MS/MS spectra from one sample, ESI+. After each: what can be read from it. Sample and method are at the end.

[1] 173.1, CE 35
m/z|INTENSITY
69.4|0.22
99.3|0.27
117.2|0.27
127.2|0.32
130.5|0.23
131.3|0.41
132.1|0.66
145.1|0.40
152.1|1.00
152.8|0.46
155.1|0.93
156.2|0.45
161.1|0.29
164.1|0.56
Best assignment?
Best ion formula, uncertain: C8H17N2O2+. This spectrum alone may not be enough to confirm it. The spectrum may be mixed. RT 12.7 min.

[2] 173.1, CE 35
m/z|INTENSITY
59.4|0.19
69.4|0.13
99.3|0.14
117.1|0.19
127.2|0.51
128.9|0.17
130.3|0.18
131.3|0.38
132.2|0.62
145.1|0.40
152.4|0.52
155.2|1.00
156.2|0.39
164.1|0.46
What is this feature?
Best ion formula, uncertain: C8H17N2O2+. This spectrum alone may not be enough to confirm it. RT 12.6 min.

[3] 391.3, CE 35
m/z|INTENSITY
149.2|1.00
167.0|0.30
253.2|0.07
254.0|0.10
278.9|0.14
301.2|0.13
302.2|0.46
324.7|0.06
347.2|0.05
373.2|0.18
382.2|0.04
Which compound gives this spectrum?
Best ion formula, uncertain: C24H39O4+. This spectrum alone may not be enough to confirm it. RT 12.8 min.

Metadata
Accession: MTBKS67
